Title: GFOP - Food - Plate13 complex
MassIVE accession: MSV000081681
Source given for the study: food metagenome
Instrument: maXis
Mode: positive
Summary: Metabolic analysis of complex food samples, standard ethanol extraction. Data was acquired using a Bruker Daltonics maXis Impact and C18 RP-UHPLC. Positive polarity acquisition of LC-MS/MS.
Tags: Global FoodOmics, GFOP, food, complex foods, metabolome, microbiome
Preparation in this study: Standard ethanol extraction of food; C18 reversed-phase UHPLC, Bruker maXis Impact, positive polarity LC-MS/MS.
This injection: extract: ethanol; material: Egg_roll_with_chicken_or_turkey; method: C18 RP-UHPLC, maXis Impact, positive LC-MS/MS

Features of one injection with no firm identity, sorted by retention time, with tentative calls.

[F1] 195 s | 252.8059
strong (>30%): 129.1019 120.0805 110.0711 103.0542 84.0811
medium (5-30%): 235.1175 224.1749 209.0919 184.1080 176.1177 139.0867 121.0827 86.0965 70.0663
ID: No annotation.

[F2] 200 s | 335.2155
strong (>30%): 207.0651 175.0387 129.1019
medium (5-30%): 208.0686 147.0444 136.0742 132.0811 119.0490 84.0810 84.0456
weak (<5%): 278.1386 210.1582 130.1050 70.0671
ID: Fragments with one fitting formula: 132.0811 C9H10N+, 84.0810 C5H10N+. Possible markers: 84.0810 (lysine or pipecolate immonium).

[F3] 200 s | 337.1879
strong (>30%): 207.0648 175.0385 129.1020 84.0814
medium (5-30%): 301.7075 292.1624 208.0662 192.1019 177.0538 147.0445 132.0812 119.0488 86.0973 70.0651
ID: [M+H]+ of C16H24N4O4; best candidate, uncertain: Sinapoylagmatine, COc1cc(C=CC(=O)NCCCCN=C(N)N)cc(OC)c1O. A better scan would help confirm this.
Candidates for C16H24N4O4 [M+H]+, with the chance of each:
- Sinapoylagmatine, COc1cc(C=CC(=O)NCCCCN=C(N)N)cc(OC)c1O: 53%
- other: 47%
Peaks:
- 70.0651 = C4H8N+
- 84.0814 = C5H10N+
- 86.0973 = C5H12N+
- 119.0488 = C8H7O+
- 129.1020 = C6H13N2O+
- 132.0812 = C9H10N+
- 147.0445 = C9H7O2+
- 175.0385 = C10H7O3+
- 177.0538 = C10H9O3+
- 192.1019 = C11H14NO2+
- 207.0648 = C11H11O4+
